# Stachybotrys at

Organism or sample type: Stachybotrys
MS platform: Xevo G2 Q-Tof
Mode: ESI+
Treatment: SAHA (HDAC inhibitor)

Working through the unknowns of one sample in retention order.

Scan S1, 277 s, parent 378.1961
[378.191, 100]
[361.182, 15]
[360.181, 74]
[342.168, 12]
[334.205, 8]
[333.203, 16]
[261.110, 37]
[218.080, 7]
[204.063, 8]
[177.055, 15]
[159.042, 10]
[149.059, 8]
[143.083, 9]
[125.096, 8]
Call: Best ion formula, uncertain: C20H28NO6+. A better scan would help confirm this.
Fragment ions: 125.096 C8H13O+; 149.059 C9H9O2+; 177.055 C10H9O3+; 218.080 C12H12NO3+ (loss of C8H16O3); 261.110 C15H17O4+ (loss of C5H11NO2); 342.168 C20H24NO4+ (loss of 2 H2O); 360.181 C20H26NO5+ (loss of H2O); 378.191 precursor

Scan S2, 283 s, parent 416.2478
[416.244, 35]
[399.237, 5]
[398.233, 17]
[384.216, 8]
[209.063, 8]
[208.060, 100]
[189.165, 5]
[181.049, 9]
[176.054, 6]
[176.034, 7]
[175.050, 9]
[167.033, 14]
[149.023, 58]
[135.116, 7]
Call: Precursor loses H2O to 398.233. Fragments with one fitting formula: 135.116 C10H15+. No confident formula. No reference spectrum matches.

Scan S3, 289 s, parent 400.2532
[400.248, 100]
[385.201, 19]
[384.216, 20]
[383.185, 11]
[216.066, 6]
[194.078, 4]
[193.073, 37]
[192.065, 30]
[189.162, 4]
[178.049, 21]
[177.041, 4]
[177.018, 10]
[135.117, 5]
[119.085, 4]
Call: Best ion formula, uncertain: C24H34NO4+.
Fragment ions: 119.085 C9H11+; 135.117 C10H15+; 177.018 C9H5O4+; 177.041 C9H7NO3+•; 178.049 C9H8NO3+; 189.162 C14H21+; 192.065 C10H10NO3+; 193.073 C10H11NO3+•; 216.066 C12H10NO3+ (loss of C12H24O); 384.216 C23H30NO4+ (loss of CH4); 400.248 precursor

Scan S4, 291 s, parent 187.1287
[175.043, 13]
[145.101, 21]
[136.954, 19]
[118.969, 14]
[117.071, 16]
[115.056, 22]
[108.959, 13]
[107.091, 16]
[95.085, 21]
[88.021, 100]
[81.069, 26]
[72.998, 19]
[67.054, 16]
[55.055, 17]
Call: Best ion formula, uncertain: C9H19N2S+. This spectrum alone may not be enough to confirm it.

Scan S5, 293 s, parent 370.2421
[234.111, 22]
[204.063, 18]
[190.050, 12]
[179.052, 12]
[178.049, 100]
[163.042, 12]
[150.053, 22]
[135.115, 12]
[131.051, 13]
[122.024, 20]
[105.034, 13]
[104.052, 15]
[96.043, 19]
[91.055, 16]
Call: Tentatively Chartarutine B, CC(C)=CCCC(C)=CCCC(C)=CCc1c(O)cc2c(c1O)CNC2=O or a related isomer (C23H31NO3, [M+H]+). A better scan would help confirm this.
Fragment ions: 91.055 C7H7+; 105.034 C7H5O+; 122.024 C6H4NO2+; 178.049 C9H8NO3+ (loss of C14H24); 190.050 C10H8NO3+ (loss of C13H24); 234.111 C13H16NO3+ (loss of C10H16)
Chance of each structure for C23H31NO3 [M+H]+: Chartarutine B, CC(C)=CCCC(C)=CCCC(C)=CCc1c(O)cc2c(c1O)CNC2=O: 33%; other: 67%

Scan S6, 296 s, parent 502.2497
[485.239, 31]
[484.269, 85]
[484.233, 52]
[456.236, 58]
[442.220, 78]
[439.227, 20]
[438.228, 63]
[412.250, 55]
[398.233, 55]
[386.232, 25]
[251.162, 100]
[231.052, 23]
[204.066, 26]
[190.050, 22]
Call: Best ion formula, uncertain: C27H36NO8+.
Fragment ions: 190.050 C10H8NO3+; 204.066 C11H10NO3+; 231.052 C12H9NO4+•; 386.232 C23H32NO4+ (loss of C4H4O4); 398.233 C24H32NO4+ (loss of C3H4O4); 412.250 C25H34NO4+ (loss of C2H2O4); 438.228 C26H32NO5+ (loss of CH2O2 + H2O); 442.220 C25H32NO6+ (loss of C2H4O2); 456.236 C26H34NO6+ (loss of CH2O2); 484.233 C27H34NO7+ (loss of H2O); 485.239 C27H35NO7+•

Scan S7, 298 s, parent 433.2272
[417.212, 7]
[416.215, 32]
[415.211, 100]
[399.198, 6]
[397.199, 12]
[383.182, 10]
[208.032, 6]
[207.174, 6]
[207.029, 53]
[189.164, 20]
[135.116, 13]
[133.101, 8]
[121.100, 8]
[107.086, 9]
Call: C24H33O7+; most likely C24H32O7 as [M+H]+. No structure assigned.
Fragment ions: 107.086 C8H11+; 135.116 C10H15+; 189.164 C14H21+; 207.029 C10H7O5+; 207.174 C14H23O+; 383.182 C23H27O5+ (loss of CH6O2); 397.199 C24H29O5+ (loss of 2 H2O); 415.211 C24H31O6+ (loss of H2O)

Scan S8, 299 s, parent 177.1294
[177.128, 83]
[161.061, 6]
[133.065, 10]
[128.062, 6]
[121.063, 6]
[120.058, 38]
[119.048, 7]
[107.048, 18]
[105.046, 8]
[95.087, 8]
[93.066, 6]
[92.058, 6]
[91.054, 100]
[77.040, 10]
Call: No confident formula. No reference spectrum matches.

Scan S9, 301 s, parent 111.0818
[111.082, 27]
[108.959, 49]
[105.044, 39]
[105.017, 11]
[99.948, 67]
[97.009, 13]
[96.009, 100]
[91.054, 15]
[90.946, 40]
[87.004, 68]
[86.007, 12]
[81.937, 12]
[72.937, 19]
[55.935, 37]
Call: Best ion formula, uncertain: C7H11O+. This spectrum alone may not be enough to confirm it. Some main peaks are unassigned, so the spectrum may be mixed.

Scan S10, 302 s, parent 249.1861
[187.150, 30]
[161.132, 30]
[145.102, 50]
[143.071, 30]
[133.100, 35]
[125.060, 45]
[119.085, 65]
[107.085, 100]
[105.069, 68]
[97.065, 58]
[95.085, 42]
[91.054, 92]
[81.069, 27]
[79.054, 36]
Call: Best ion formula, uncertain: C16H25O2+.
Fragment ions: 79.054 C6H7+ (loss of C10H18O2); 81.069 C6H9+ (loss of C10H16O2); 91.054 C7H7+ (loss of C9H18O2); 95.085 C7H11+ (loss of C9H14O2); 97.065 C6H9O+ (loss of C10H16O); 105.069 C8H9+ (loss of C8H16O2); 107.085 C8H11+ (loss of C8H14O2); 119.085 C9H11+ (loss of C7H14O2); 125.060 C7H9O2+ (loss of C9H16); 145.102 C11H13+ (loss of C5H12O2); 161.132 C12H17+ (loss of C4H8O2)

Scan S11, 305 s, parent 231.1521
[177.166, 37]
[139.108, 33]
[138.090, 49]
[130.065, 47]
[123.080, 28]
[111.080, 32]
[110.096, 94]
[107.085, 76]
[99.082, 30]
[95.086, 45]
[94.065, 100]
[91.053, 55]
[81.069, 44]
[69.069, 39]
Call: Best ion formula, uncertain: C14H19N2O+. A better scan would help confirm this.
Fragment ions: 69.069 C5H9+ (loss of C9H10N2O); 81.069 C6H9+ (loss of C8H10N2O); 91.053 C7H7+ (loss of C7H12N2O); 94.065 C6H8N+ (loss of C8H11NO); 95.086 C7H11+ (loss of C7H8N2O); 107.085 C8H11+ (loss of C6H8N2O); 110.096 C7H12N+ (loss of C7H7NO); 111.080 C7H11O+ (loss of C7H8N2); 123.080 C8H11O+ (loss of C6H8N2); 130.065 C9H8N+ (loss of C5H11NO); 138.090 C8H12NO+ (loss of C6H7N)
Chance of each structure for C14H18N2O [M+H]+: 7-cyano-N-phenylheptanamide, N#CCCCCCCC(=O)Nc1ccccc1: 33%; other: 67%

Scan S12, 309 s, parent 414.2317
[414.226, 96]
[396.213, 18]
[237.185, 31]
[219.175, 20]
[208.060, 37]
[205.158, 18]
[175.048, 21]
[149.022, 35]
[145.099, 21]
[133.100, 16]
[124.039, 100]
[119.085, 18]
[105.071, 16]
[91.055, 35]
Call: Best ion formula, uncertain: C24H32NO5+.
Fragment ions: 119.085 C9H11+; 124.039 C6H6NO2+; 149.022 C8H5O3+; 205.158 C14H21O+; 208.060 C10H10NO4+; 219.175 C15H23O+ (loss of C9H9NO4); 237.185 C15H25O2+ (loss of C9H7NO3); 396.213 C24H30NO4+ (loss of H2O); 414.226 precursor

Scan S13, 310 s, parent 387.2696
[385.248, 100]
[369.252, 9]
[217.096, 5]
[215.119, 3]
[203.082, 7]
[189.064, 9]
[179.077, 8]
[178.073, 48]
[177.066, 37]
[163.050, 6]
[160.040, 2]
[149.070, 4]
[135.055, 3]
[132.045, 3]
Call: C23H35N2O3+; most likely C23H34N2O3 as [M+H]+. No structure assigned.

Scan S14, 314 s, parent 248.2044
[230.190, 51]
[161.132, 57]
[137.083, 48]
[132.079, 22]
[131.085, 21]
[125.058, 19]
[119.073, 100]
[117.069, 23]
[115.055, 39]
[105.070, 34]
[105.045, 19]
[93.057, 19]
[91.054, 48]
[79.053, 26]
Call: C16H26NO+; most likely C16H25NO as [M+H]+. No structure assigned.
Fragment ions: 79.053 C6H7+ (loss of C10H19NO); 91.054 C7H7+ (loss of C9H19NO); 93.057 C6H7N+•; 105.070 C8H9+ (loss of C8H17NO); 115.055 C9H7+ (loss of C7H19NO); 117.069 C9H9+ (loss of C7H17NO); 119.073 C8H9N+•; 131.085 C10H11+ (loss of C6H15NO); 137.083 C8H11NO+•; 161.132 C12H17+ (loss of C4H9NO); 230.190 C16H24N+ (loss of H2O)
Chance of each structure for C16H25NO [M+H]+: Butidrine, CCC(C)NCC(O)c1ccc2c(c1)CCCC2: 33%; 12-epi-lycopodine, CC1CC2CC(=O)C3CCCN4CCCC2C34C1: 6%; other: 61%

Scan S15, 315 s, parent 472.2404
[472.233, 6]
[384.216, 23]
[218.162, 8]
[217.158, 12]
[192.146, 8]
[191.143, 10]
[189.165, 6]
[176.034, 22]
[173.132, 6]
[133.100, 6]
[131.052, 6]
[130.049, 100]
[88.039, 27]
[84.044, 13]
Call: Best ion formula, uncertain: C23H38NO7S+.
Fragment ions: 84.044 C4H6NO+; 88.039 C3H6NO2+; 130.049 C5H8NO3+; 173.132 C13H17+; 176.034 C9H6NO3+; 191.143 C13H19O+; 217.158 C15H21O+; 384.216 C23H30NO4+ (loss of H8O3S); 472.233 precursor

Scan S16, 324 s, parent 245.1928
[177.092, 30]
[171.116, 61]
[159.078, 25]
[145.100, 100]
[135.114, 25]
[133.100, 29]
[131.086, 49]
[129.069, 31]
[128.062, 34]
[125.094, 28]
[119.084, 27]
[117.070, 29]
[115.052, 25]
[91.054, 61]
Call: Best ion formula, uncertain: C17H25O+. Some main peaks are unassigned, so the spectrum may be mixed.

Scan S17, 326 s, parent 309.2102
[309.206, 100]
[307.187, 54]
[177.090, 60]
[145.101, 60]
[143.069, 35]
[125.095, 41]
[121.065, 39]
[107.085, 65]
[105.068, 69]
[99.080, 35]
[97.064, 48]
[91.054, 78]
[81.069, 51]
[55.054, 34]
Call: Best ion formula, uncertain: C18H29O4+. This spectrum alone may not be enough to confirm it.
Fragment ions: 55.054 C4H7+; 81.069 C6H9+; 91.054 C7H7+; 97.064 C6H9O+; 99.080 C6H11O+; 107.085 C8H11+; 121.065 C8H9O+ (loss of C10H20O3); 125.095 C8H13O+ (loss of C10H16O3); 143.069 C7H11O3+ (loss of C11H18O); 145.101 C11H13+ (loss of C7H16O4); 177.090 C11H13O2+ (loss of C7H16O2); 309.206 precursor

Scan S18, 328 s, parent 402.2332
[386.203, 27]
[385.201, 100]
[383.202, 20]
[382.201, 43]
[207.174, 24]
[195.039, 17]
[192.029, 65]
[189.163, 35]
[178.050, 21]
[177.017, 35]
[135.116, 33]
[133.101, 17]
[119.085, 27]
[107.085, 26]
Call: Precursor loses NH3 to 385.201. Fragments with one fitting formula: 135.116 C10H15+, 119.085 C9H11+, 107.085 C8H11+. Ranked ion formulas (unconfirmed): C23H32NO5+ (score 0.13, explains 79%). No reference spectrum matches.

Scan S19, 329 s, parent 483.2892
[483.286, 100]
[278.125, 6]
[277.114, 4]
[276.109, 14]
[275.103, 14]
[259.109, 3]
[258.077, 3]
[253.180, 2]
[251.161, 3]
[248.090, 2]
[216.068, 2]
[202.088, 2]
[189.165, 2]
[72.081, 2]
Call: Fragments with one fitting formula: 72.081 C4H10N+. No confident formula. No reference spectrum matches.

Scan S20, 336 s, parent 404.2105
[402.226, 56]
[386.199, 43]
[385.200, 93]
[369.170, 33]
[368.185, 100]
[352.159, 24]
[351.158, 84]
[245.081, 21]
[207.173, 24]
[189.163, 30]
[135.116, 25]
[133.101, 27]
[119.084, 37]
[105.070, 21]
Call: C22H30NO6+; most likely C22H29NO6 as [M+H]+. No structure assigned.
Fragment ions: 105.070 C8H9+; 119.084 C9H11+; 135.116 C10H15+; 189.163 C14H21+; 207.173 C14H23O+ (loss of C8H7NO5); 245.081 C14H13O4+ (loss of C8H17NO2); 351.158 C22H23O4+ (loss of 2 H2O + NH3); 368.185 C22H26NO4+ (loss of 2 H2O); 369.170 C22H25O5+ (loss of H2O + NH3)

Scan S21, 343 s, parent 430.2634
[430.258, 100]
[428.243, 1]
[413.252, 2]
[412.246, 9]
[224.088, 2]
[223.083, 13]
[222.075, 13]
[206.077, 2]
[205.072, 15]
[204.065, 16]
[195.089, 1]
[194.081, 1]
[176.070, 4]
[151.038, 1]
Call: Likely Stachybotramide, CC1CCC2C(C)(C)C(O)CCC2(C)C12Cc1c(O)cc3c(c1O2)CN(CCO)C3=O or a close isomer (C25H35NO5, [M+H]+). Class: Isoindoles and derivatives.
Fragment ions: 151.038 C8H7O3+; 176.070 C10H10NO2+; 194.081 C10H12NO3+; 204.065 C11H10NO3+; 205.072 C11H11NO3+•; 222.075 C11H12NO4+; 223.083 C11H13NO4+•; 412.246 C25H34NO4+ (loss of H2O); 430.258 precursor
Chance of each structure for C25H35NO5 [M+H]+: Stachybotramide, CC1CCC2C(C)(C)C(O)CCC2(C)C12Cc1c(O)cc3c(c1O2)CN(CCO)C3=O: 24%; Stachybotrin, CC1CCC2C(C)(C)C(O)CCC2(C)C12Cc1c(O)cc(C3=NCCO3)c(CO)c1O2: 8%; Chartarlactam H, CC1CCC2C(C)(C)C(O)CCC2(C)C12Cc1c(O)cc3c(c1O2)C(=O)N(CCO)C3: 5%; Spirodihydrobenzofuranlactam II, CC1CCC2C(C)(C)C(O)CCC2(C)C12Cc1c(cc3c(c1O)CN(CCO)C3=O)O2: 5%; other: 58%

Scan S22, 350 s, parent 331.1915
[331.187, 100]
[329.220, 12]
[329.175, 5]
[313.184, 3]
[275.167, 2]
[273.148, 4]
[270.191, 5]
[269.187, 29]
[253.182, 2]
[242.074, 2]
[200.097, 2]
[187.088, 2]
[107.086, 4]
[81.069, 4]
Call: Best ion formula, uncertain: C20H27O4+. A better scan would help confirm this.

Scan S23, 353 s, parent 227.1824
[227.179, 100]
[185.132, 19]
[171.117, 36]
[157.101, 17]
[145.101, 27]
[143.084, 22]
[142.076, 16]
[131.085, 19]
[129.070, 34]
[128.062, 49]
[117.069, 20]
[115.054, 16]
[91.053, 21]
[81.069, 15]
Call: Best ion formula, uncertain: C17H23+.
Fragment ions: 81.069 C6H9+ (loss of C11H14); 91.053 C7H7+ (loss of C10H16); 115.054 C9H7+ (loss of C8H16); 117.069 C9H9+ (loss of C8H14); 128.062 C10H8+•; 129.070 C10H9+ (loss of C7H14); 131.085 C10H11+ (loss of C7H12); 145.101 C11H13+ (loss of C6H10); 157.101 C12H13+ (loss of C5H10); 171.117 C13H15+ (loss of C4H8); 185.132 C14H17+ (loss of C3H6); 227.179 precursor

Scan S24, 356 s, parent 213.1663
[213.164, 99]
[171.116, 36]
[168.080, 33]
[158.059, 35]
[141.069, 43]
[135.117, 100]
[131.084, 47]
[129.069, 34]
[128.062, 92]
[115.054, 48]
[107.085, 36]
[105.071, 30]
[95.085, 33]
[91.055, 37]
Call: Best ion formula, uncertain: C16H21+.
Fragment ions: 91.055 C7H7+ (loss of C9H14); 95.085 C7H11+ (loss of C9H10); 105.071 C8H9+ (loss of C8H12); 107.085 C8H11+ (loss of C8H10); 115.054 C9H7+ (loss of C7H14); 128.062 C10H8+•; 129.069 C10H9+ (loss of C6H12); 135.117 C10H15+ (loss of C6H6); 141.069 C11H9+ (loss of C5H12); 171.116 C13H15+ (loss of C3H6); 213.164 precursor

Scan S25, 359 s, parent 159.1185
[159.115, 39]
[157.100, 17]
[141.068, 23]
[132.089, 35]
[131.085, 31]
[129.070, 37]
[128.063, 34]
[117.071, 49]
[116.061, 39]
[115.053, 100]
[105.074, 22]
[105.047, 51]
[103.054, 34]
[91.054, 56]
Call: Composition C12H15+; not identified further.

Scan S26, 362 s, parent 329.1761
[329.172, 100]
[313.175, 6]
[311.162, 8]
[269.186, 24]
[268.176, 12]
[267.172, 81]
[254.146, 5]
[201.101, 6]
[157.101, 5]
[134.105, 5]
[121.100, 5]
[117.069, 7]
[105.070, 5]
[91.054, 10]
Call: Best ion formula, uncertain: C18H26NaO4+. Another ion of the same compound would help confirm this.
Fragment ions: 91.054 C7H7+; 105.070 C8H9+; 117.069 C9H9+; 157.101 C12H13+ (loss of C6H13NaO4); 267.172 C17H24NaO+ (loss of CH2O3); 311.162 C18H24NaO3+ (loss of H2O); 329.172 precursor

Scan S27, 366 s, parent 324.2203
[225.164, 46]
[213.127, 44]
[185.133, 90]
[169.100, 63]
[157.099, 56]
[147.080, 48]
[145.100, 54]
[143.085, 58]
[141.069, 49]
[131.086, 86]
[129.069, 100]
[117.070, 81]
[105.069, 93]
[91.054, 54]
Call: Best ion formula, uncertain: C18H30NO4+.
Fragment ions: 91.054 C7H7+; 105.069 C8H9+; 117.070 C9H9+; 129.069 C10H9+ (loss of C8H21NO4); 131.086 C10H11+ (loss of C8H19NO4); 141.069 C11H9+ (loss of C7H21NO4); 143.085 C11H11+ (loss of C7H19NO4); 145.100 C11H13+ (loss of C7H17NO4); 147.080 C10H11O+ (loss of C8H19NO3); 169.100 C13H13+ (loss of C5H17NO4); 213.127 C15H17O+ (loss of C3H13NO3); 225.164 C17H21+ (loss of CH9NO4)

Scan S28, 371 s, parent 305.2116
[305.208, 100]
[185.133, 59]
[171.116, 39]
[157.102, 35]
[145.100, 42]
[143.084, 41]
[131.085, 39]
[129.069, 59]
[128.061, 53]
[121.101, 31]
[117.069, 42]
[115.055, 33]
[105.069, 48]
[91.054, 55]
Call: Fragments with one fitting formula: 171.116 C13H15+, 157.102 C12H13+, 131.085 C10H11+, 129.069 C10H9+, 117.069 C9H9+, 91.054 C7H7+. Commonly read as 91.054 (benzyl or tropylium), though other structures fit. No confident formula. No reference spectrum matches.

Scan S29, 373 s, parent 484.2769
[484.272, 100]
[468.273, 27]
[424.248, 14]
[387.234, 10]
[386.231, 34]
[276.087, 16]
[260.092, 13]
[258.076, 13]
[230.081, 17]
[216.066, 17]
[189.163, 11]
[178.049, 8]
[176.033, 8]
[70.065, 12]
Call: Fragments with one fitting formula: 70.065 C4H8N+. Commonly read as 70.065 (proline immonium), though other structures fit. Ranked ion formulas (unconfirmed): C28H38NO6+ (score 0.09, explains 92%). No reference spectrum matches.
